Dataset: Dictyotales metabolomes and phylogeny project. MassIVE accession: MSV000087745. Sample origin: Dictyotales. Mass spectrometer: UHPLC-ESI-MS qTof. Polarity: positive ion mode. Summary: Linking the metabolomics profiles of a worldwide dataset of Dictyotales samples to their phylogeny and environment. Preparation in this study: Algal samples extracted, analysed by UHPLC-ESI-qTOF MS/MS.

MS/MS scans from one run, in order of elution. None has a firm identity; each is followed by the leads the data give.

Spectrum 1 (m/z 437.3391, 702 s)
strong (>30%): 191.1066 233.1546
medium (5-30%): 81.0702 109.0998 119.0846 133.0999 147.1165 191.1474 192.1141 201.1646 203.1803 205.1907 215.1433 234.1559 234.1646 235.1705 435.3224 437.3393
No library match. Formula: undetermined. Fragments with one fitting formula: 147.1165 C11H15+, 81.0702 C6H9+.

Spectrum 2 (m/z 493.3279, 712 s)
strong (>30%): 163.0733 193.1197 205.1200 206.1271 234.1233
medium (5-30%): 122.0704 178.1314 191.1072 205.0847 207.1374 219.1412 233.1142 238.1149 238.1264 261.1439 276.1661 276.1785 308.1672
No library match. Formula: undetermined.

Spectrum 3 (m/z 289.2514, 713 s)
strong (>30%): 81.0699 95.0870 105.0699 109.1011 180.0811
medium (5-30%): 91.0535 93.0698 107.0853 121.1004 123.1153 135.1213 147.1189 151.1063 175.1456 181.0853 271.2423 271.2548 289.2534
Ion formula C20H33O+; adduct and structure open.

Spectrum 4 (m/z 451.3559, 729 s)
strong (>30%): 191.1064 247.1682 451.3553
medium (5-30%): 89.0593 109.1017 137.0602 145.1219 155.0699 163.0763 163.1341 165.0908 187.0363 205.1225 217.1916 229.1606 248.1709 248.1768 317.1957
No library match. Tentative formulas, best first: C31H47O2+ 0.73. If C31H47O2+: main product ions: 247.1682 C16H23O2+, 205.1225 C13H17O2+, 191.1064 C12H15O2+, 165.0908 C10H13O2+, 145.1219 C8H17O2+, 137.0602 C8H9O2+, 109.1017 C8H13+.

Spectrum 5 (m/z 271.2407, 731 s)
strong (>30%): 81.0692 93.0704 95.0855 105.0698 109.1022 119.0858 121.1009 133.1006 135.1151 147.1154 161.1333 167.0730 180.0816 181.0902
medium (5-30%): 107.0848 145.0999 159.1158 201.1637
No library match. Formula: undetermined. Fragments with one fitting formula: 133.1006 C10H13+, 121.1009 C9H13+, 119.0858 C9H11+, 105.0698 C8H9+, 95.0855 C7H11+, 81.0692 C6H9+.

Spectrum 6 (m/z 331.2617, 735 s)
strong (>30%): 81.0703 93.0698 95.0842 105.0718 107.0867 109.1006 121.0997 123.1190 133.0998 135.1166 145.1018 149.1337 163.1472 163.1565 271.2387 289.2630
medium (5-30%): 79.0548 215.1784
Ion formula C22H35O2+; adduct and structure open. A better scan would help confirm this.

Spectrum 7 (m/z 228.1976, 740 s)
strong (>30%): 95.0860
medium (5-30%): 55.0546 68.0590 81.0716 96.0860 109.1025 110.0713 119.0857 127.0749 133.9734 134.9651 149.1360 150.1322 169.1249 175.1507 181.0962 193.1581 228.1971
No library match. Formula: undetermined. Precursor loses C3H9N to 169.1249. Fragments with one fitting formula: 55.0546 C4H7+.

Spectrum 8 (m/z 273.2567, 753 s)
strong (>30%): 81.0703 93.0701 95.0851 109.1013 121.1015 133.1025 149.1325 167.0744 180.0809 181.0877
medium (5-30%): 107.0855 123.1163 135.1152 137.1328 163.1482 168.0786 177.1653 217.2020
Ion formula probably C20H33+.

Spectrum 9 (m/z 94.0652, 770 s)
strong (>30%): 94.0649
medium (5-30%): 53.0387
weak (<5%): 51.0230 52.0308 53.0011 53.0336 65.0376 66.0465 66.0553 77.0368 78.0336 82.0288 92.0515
Ion formula C6H8N+; adduct and structure open. A better scan would help confirm this.
Peak formulas, by exact mass: 94.0649 = C6H8N+ precursor | 78.0336 = C5H4N+ (CH4 lost) | 65.0376 = C5H5+ (CH3N lost) | 53.0387 = C4H5+ (C2H3N lost) | 51.0230 = C4H3+ (C2H5N lost)

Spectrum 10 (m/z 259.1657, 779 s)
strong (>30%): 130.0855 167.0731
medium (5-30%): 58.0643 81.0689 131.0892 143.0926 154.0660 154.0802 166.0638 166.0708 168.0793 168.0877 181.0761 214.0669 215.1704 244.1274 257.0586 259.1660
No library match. Formula: undetermined.
